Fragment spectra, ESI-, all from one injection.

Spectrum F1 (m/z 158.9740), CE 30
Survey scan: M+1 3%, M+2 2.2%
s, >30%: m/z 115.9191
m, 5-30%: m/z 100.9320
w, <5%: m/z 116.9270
Reads as inorganic or metal-containing ion. (p = 0.80). Retention 6.5 min.

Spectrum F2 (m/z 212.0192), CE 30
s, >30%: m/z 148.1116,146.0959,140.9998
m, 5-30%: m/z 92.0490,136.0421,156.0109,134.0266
Not annotated. The spectrum may be mixed. Retention 6.5 min.

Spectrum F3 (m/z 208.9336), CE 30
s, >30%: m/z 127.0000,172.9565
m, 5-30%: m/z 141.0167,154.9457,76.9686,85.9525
Probably not a sample metabolite as such: magnesium adduct ion, MgC3H2O7Cl-. (p = 0.50). Retention 6.5 min.

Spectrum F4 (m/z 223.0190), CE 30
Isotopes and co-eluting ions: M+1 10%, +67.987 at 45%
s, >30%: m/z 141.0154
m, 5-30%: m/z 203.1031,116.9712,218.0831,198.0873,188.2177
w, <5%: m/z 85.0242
Formula candidates: C5H7N2O8- (score 0.15, explains 41%). Retention 6.5 min.

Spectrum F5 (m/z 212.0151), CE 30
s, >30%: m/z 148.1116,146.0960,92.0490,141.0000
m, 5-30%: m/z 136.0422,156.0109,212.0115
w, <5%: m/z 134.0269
No confident match or formula. The spectrum may be mixed. Retention 6.5 min.

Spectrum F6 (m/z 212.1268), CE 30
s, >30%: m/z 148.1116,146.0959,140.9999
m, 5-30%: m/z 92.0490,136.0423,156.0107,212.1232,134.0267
Precursor loses CH2O2 + H2O to 148.1116. The spectrum may be mixed. Retention 6.4 min.

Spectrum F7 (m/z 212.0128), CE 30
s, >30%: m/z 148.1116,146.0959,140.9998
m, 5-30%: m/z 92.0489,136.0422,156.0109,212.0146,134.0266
Unknown. The spectrum may be mixed. Retention 6.5 min.

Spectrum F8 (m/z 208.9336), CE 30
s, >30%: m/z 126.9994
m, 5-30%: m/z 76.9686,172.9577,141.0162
Reads as inorganic or metal-containing ion. This scan alone may not settle the call. (p = 0.78). Retention 6.4 min.

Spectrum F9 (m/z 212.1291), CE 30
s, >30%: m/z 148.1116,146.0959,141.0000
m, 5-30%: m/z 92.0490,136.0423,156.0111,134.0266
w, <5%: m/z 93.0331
Unassigned. The spectrum may be mixed. Retention 6.5 min.

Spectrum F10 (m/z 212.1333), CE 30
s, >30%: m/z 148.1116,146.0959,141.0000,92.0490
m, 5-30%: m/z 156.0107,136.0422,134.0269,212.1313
No confident match or formula. The spectrum may be mixed. Retention 6.4 min.

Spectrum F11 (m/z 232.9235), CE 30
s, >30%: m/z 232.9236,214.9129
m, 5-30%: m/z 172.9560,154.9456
Reads as inorganic or metal-containing ion. (p = 0.80). Retention 6.4 min.

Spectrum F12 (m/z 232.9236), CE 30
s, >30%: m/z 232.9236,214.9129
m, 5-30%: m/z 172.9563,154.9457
Reads as inorganic or metal-containing ion. (p = 0.80). Retention 6.5 min.

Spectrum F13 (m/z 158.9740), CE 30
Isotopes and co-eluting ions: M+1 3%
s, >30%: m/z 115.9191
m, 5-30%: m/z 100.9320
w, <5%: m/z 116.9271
Reads as inorganic or metal-containing ion. (p = 0.80). Retention 6.4 min.

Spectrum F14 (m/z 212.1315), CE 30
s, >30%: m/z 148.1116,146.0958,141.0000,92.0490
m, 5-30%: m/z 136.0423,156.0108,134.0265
Unknown. The spectrum may be mixed. Retention 6.5 min.

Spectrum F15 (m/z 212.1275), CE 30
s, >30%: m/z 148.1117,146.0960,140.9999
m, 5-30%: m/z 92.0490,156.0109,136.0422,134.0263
Precursor loses CH2O2 + H2O to 148.1117. The spectrum may be mixed. Retention 6.5 min.

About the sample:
Sample origin: Homo sapiens
Mass spectrometer: Thermo Q Exactive Plus Orbitrap
Study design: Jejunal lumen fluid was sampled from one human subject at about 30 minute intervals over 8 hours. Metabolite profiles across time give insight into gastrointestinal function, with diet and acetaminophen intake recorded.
Time: time point 7
Method: CSH, negative mode
Material: jejunum lumen supernatant
Sample: factor: Time point 7
Dataset: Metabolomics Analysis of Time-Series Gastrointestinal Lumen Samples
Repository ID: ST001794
